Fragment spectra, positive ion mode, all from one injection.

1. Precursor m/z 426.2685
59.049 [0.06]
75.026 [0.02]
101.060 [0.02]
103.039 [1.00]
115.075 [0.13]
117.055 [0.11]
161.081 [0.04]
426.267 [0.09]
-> Ion formula probably C19H40NO9+. Confidence 0.58. Observed at 15.2 min.
Peaks:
  59.049 C3H7O+
  103.039 C4H7O3+
  115.075 C6H11O2+
  117.055 C5H9O3+
  161.081 C7H13O4+
  426.267 precursor

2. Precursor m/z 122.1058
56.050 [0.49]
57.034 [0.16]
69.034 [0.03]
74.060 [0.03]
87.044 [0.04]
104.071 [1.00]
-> Unassigned. Observed at 13.4 min.

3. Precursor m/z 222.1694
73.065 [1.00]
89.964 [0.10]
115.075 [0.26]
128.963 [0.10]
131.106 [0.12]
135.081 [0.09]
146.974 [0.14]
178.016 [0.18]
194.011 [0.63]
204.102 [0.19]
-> Ion formula probably C10H24NO4+. This ion alone may not settle the call. Confidence 0.72. Observed at 13.1 min.
Peaks:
  73.065 C4H9O+
  115.075 C6H11O2+
  131.106 C7H15O2+ (C3H9NO2 lost)

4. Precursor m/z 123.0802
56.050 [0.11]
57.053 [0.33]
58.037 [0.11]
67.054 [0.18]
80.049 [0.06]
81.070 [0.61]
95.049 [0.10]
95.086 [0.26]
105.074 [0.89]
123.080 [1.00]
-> Losses from the precursor: CO to 95.086, C2H4 to 95.049, C2H2O to 81.070. Low-mass fragments fit 95.086 C7H11+, 95.049 C6H7O+, 81.070 C6H9+, 80.049 C5H6N+, 67.054 C5H7+, 56.050 C3H6N+. Observed at 13.8 min.

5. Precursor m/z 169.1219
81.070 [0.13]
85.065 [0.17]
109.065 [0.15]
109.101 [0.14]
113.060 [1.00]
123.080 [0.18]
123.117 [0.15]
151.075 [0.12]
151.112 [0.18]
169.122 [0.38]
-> C10H17O2+; most likely C10H16O2 as [M+H]+. No structure assigned. Confidence 0.87. Observed at 13.3 min.
Peaks:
  81.070 C6H9+ (C4H8O2 lost)
  85.065 C5H9O+ (C5H8O lost)
  109.065 C7H9O+ (C3H8O lost)
  109.101 C8H13+ (C2H4O2 lost)
  113.060 C6H9O2+ (C4H8 lost)
  123.080 C8H11O+ (C2H6O lost)
  123.117 C9H15+ (CH2O2 lost)
  151.112 C10H15O+ (H2O lost)
  169.122 precursor

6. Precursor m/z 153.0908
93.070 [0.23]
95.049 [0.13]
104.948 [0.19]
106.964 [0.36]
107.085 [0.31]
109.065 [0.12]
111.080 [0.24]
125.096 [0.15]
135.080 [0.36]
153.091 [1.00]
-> Ion formula C9H13O2+; adduct and structure open. Confidence 0.96. Observed at 13.5 min.
Peaks:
  93.070 C7H9+ (C2H4O2 lost)
  95.049 C6H7O+ (C3H6O lost)
  107.085 C8H11+ (CH2O2 lost)
  109.065 C7H9O+ (C2H4O lost)
  111.080 C7H11O+ (C2H2O lost)
  125.096 C8H13O+ (CO lost)
  135.080 C9H11O+ (H2O lost)
  153.091 precursor

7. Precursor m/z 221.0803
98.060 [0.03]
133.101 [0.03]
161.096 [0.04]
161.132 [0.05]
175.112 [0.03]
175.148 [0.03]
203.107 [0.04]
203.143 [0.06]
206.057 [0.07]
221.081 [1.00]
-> Ion formula probably C12H13O4+. A better scan would help confirm this. Observed at 15.1 min.

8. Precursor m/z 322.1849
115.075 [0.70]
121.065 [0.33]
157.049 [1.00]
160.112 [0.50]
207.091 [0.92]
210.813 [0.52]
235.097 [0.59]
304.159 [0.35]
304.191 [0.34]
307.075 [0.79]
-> Low-mass fragments fit 160.112 C11H14N+. Observed at 15.2 min.

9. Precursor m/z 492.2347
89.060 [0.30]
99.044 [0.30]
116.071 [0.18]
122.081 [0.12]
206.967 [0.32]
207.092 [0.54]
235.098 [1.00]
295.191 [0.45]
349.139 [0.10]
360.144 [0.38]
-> Ion formula probably C25H30N7O4+. This ion alone may not settle the call. Confidence 0.83. Observed at 14.3 min.
Peaks:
  99.044 C5H7O2+
  116.071 C5H10NO2+
  122.081 C4H12NO3+
  207.092 C14H11N2+
  349.139 C18H17N6O2+
  360.144 C20H18N5O2+

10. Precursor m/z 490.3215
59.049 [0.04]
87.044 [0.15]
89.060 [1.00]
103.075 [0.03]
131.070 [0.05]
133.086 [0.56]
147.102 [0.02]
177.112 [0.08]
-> Likely COCCOCCOCCOCCOCCOCCOCCOCCOCCOCCO (C21H44O11, [M+NH4]+). Class: Organooxygen compounds. Confidence 0.72. Observed at 13.0 min.
Structure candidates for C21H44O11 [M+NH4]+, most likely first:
  COCCOCCOCCOCCOCCOCCOCCOCCOCCOCCO (0.72)
  other (0.28)
Peaks:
  59.049 C3H7O+
  87.044 C4H7O2+
  89.060 C4H9O2+
  131.070 C6H11O3+
  133.086 C6H13O3+
  177.112 C8H17O4+

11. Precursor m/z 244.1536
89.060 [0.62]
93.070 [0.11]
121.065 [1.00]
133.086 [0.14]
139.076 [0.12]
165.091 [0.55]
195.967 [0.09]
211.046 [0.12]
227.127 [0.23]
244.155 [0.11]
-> [M+NH4]+ of C12H18O4; best candidate, uncertain: 2-[2-(2-phenoxyethoxy)ethoxy]ethanol, OCCOCCOCCOc1ccccc1. Class: Phenol ethers. Confidence 0.61. Observed at 11.9 min.
Structure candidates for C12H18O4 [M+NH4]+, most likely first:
  2-[2-(2-phenoxyethoxy)ethoxy]ethanol, OCCOCCOCCOc1ccccc1 (0.61)
  other (0.39)
Peaks:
  89.060 C4H9O2+
  93.070 C7H9+
  121.065 C8H9O+
  133.086 C6H13O3+
  139.076 C8H11O2+
  165.091 C10H13O2+ (C2H9NO2 lost)
  227.127 C12H19O4+ (NH3 lost)
  244.155 precursor

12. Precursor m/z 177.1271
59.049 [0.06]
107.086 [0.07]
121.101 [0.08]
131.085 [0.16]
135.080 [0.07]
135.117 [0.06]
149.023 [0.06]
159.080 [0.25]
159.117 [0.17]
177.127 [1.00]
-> Ion formula C12H17O+; adduct and structure open. Confidence 1.00. Observed at 15.4 min.
Peaks:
  59.049 C3H7O+
  107.086 C8H11+ (C4H6O lost)
  121.101 C9H13+ (C3H4O lost)
  131.085 C10H11+ (C2H6O lost)
  135.080 C9H11O+ (C3H6 lost)
  135.117 C10H15+ (C2H2O lost)
  159.117 C12H15+ (H2O lost)
  177.127 precursor

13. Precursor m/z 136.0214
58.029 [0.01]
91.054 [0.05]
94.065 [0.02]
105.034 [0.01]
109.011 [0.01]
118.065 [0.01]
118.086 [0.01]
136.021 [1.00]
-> Ion formula probably C7H6NS+. Observed at 12.7 min.

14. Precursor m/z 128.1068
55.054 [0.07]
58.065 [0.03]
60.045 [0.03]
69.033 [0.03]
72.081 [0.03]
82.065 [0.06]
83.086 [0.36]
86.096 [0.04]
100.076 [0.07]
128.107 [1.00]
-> [M+H]+ of C7H13NO; best candidate, uncertain: N-Cyclohexylformamide, O=CNC1CCCCC1. Confidence 0.59. Observed at 13.8 min.
Structure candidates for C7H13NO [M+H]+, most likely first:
  N-Cyclohexylformamide, O=CNC1CCCCC1 (0.59)
  other (0.41)
Peaks:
  55.054 C4H7+ (C3H7NO lost)
  58.065 C3H8N+ (C4H6O lost)
  60.045 C2H6NO+ (C5H8 lost)
  69.033 C4H5O+ (C3H9N lost)
  72.081 C4H10N+ (C3H4O lost)
  82.065 C5H8N+ (C2H6O lost)
  83.086 C6H11+ (CH3NO lost)
  86.096 C5H12N+ (C2H2O lost)
  100.076 C5H10NO+ (C2H4 lost)
  128.107 precursor

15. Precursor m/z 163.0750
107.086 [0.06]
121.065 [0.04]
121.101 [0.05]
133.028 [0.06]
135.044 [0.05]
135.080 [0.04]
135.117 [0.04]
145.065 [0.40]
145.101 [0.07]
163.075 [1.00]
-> C10H11O2+; most likely C10H10O2 as [M+H]+. No structure assigned. Confidence 0.86. Observed at 15.1 min.
Peaks:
  107.086 C8H11+ (C2O2 lost)
  121.065 C8H9O+ (C2H2O lost)
  133.028 C8H5O2+ (C2H6 lost)
  135.044 C8H7O2+ (C2H4 lost)
  135.080 C9H11O+ (CO lost)
  145.065 C10H9O+ (H2O lost)
  163.075 precursor

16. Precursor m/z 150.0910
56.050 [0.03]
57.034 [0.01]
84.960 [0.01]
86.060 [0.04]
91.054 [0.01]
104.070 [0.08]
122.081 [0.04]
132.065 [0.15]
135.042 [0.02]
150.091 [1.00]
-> Ion formula C9H12NO+; adduct and structure open. A better scan would help confirm this. Observed at 12.9 min.

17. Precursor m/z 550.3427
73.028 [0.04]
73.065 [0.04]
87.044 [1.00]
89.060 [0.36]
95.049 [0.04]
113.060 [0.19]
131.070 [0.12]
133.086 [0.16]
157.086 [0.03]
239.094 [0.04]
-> C23H52NO13+; most likely C23H48O13 as [M+NH4]+. No structure assigned. Confidence 0.74. Observed at 12.8 min.
Structure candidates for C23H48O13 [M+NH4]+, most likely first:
  COC(O)COCCOCCOCCOCCOCCOCCOCCOCCOCCOCCO (0.18)
  OCCOCCOCCOCC(COCCOCCO)(COCCOCCO)COCCOCCO (0.04)
  other (0.78)
Peaks:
  73.028 C3H5O2+
  87.044 C4H7O2+
  89.060 C4H9O2+
  95.049 C6H7O+
  113.060 C6H9O2+
  131.070 C6H11O3+
  133.086 C6H13O3+

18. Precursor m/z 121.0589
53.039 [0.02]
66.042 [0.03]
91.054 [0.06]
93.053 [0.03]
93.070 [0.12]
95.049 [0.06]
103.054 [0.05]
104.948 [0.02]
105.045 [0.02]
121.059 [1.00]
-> Ion formula probably C6H6N3+. What was isolated is the M+1 isotope of that ion. Observed at 12.0 min.

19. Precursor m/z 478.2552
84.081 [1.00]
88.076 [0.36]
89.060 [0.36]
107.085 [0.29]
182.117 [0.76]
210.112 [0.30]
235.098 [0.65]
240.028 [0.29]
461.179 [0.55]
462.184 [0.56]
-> Ion formula probably C25H32N7O3+. This ion alone may not settle the call. Confidence 0.88. Observed at 15.2 min.
Peaks:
  84.081 C5H10N+
  88.076 C4H10NO+
  107.085 C8H11+
  182.117 C10H16NO2+
  210.112 C11H16NO3+
  235.098 C14H11N4+

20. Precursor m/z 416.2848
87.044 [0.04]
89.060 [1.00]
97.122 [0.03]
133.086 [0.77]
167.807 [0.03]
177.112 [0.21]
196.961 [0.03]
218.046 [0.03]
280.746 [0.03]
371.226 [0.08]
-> C18H42NO9+; most likely C18H38O9 as [M+NH4]+. No structure assigned. Class: Organooxygen compounds. Confidence 0.82. Observed at 11.6 min.
Structure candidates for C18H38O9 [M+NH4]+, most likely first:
  3,6,9,12,15,18,21,24-octaoxahexacosan-1-ol, CCOCCOCCOCCOCCOCCOCCOCCOCCO (0.41)
  other (0.59)
Peaks:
  89.060 C4H9O2+
  133.086 C6H13O3+
  177.112 C8H17O4+
  371.226 C16H35O9+ (C2H7N lost)

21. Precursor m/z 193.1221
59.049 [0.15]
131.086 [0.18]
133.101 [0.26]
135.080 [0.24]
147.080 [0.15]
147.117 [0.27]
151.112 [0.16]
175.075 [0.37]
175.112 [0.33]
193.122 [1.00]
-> Ion formula C12H17O2+; adduct and structure open. Confidence 1.00. Observed at 14.0 min.
Peaks:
  59.049 C3H7O+
  131.086 C10H11+ (C2H6O2 lost)
  133.101 C10H13+ (C2H4O2 lost)
  135.080 C9H11O+ (C3H6O lost)
  147.080 C10H11O+ (C2H6O lost)
  147.117 C11H15+ (CH2O2 lost)
  151.112 C10H15O+ (C2H2O lost)
  175.112 C12H15O+ (H2O lost)
  193.122 precursor

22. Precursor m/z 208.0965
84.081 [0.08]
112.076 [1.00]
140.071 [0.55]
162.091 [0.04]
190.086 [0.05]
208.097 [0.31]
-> Likely 1-[2-(furan-2-yl)-2-oxoethyl]piperidin-2-one, O=C(CN1CCCCC1=O)c1ccco1 (C11H13NO3, [M+H]+). Class: Organooxygen compounds. Confidence 0.78. Observed at 12.0 min.
Structure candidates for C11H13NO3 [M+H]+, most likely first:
  1-[2-(furan-2-yl)-2-oxoethyl]piperidin-2-one, O=C(CN1CCCCC1=O)c1ccco1 (0.78)
  other (0.22)
Peaks:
  84.081 C5H10N+ tetrahydropyridinium (piperidine type)
  112.076 C6H10NO+ (piece *CN1CCCCC1=O)
  140.071 C7H10NO2+ (piece *C(=O)CN1CCCCC1=O)
  190.086 C11H12NO2+ (H2O lost)
  208.097 precursor

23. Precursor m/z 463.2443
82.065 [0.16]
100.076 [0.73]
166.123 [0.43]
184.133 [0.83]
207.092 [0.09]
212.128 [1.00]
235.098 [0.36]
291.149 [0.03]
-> Ion formula probably C25H31N6O3+. A better scan would help confirm this. Confidence 0.74. Observed at 15.4 min.
Peaks:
  82.065 C5H8N+
  100.076 C5H10NO+
  166.123 C10H16NO+
  184.133 C10H18NO2+
  207.092 C14H11N2+
  212.128 C11H18NO3+
  235.098 C14H11N4+

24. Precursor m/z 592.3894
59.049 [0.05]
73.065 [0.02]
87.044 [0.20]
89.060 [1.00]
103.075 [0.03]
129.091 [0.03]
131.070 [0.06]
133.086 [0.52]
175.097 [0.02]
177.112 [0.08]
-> C26H58NO13+; most likely C26H54O13 as [M+NH4]+. No structure assigned. Class: Organooxygen compounds. Confidence 0.75. Observed at 14.0 min.
Structure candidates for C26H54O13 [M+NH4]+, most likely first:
  CCOCCOCCOCCOCCOCCOCCOCCOCCOCCOCCOCCOCCO (0.43)
  OCCOCCOCCOCCOCCOCCCCOCCOCCOCCOCCOCCOCCO (0.05)
  other (0.52)
Peaks:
  59.049 C3H7O+
  87.044 C4H7O2+
  89.060 C4H9O2+
  131.070 C6H11O3+
  133.086 C6H13O3+
  177.112 C8H17O4+

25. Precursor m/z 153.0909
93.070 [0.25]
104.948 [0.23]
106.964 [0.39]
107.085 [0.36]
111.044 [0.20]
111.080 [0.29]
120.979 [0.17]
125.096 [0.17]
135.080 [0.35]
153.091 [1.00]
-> Ion formula C9H13O2+; adduct and structure open. May be an in-source fragment. Confidence 0.96. Observed at 14.7 min.
Peaks:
  93.070 C7H9+ (C2H4O2 lost)
  107.085 C8H11+ (CH2O2 lost)
  111.044 C6H7O2+ (C3H6 lost)
  111.080 C7H11O+ (C2H2O lost)
  125.096 C8H13O+ (CO lost)
  135.080 C9H11O+ (H2O lost)
  153.091 precursor

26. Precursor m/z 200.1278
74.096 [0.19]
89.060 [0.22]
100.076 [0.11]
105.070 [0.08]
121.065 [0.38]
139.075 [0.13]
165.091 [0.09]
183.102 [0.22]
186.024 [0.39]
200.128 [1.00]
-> Ion formula C10H18NO3+; adduct and structure open. Class: Phenol ethers. Confidence 0.99. Observed at 12.2 min.
Peaks:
  89.060 C4H9O2+
  105.070 C8H9+ (C2H9NO3 lost)
  121.065 C8H9O+ (C2H9NO2 lost)
  139.075 C8H11O2+ (C2H7NO lost)
  165.091 C10H13O2+ (H2O + NH3 lost)
  183.102 C10H15O3+ (NH3 lost)
  200.128 precursor

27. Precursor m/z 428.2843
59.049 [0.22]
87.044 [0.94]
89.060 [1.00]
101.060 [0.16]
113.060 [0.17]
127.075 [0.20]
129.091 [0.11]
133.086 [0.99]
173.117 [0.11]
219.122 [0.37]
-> Ion formula probably C19H42NO9+. Confidence 0.59. Observed at 14.8 min.
Structure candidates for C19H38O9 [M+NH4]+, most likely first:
  C=CCOCCOCCOCCOCCOCCOCCOCCOCCO (0.26)
  other (0.74)
Peaks:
  59.049 C3H7O+
  87.044 C4H7O2+
  89.060 C4H9O2+
  101.060 C5H9O2+
  113.060 C6H9O2+
  127.075 C7H11O2+
  129.091 C7H13O2+
  133.086 C6H13O3+
  173.117 C9H17O3+
  219.122 C10H19O5+

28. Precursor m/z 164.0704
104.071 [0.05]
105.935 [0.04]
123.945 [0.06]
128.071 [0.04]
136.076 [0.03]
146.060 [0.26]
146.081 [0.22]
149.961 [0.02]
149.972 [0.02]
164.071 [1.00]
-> Ion formula probably C9H10NO2+. Observed at 12.2 min.

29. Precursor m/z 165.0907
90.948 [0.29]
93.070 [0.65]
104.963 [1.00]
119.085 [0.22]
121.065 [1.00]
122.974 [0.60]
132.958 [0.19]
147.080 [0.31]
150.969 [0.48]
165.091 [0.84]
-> Ion formula C10H13O2+; adduct and structure open. Observed at 11.8 min.

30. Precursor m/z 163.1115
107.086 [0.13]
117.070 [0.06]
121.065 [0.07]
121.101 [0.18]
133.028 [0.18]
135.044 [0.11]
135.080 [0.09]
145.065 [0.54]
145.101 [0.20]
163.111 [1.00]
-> Ion formula C11H15O+; adduct and structure open. Confidence 1.00. Observed at 15.0 min.
Peaks:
  107.086 C8H11+ (C3H4O lost)
  117.070 C9H9+ (C2H6O lost)
  121.065 C8H9O+ (C3H6 lost)
  121.101 C9H13+ (C2H2O lost)
  135.080 C9H11O+ (C2H4 lost)
  145.101 C11H13+ (H2O lost)
  163.111 precursor

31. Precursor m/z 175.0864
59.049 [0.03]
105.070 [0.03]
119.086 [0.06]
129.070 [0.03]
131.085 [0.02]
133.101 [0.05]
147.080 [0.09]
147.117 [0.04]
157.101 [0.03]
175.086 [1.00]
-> C10H11N2O+; most likely C10H10N2O as [M+H]+. No structure assigned. Observed at 15.1 min.

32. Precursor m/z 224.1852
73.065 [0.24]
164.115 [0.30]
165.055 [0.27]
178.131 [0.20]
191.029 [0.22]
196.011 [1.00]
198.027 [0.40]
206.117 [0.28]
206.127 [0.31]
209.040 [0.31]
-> Ion formula probably C10H26NO4+. This ion alone may not settle the call. Observed at 13.8 min.

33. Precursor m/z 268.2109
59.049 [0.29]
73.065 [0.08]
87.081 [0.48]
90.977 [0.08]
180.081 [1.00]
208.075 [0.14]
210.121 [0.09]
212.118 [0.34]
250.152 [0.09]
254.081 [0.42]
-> Low-mass fragments fit 59.049 C3H7O+. Observed at 14.4 min.

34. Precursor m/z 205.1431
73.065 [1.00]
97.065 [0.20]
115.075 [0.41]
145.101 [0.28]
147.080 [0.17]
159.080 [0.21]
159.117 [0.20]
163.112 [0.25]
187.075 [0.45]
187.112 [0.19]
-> Ion formula C10H21O4+; adduct and structure open. Observed at 12.9 min.

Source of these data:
Instrument: Q Exactive HF
Sample: extract: solid-phase extraction (HLB disk), acetonitrile/water 10:90; method: LC-HRMS Q Exactive HF, positive mode; material: river surface water; setting: river, Luxembourg monitoring
Project: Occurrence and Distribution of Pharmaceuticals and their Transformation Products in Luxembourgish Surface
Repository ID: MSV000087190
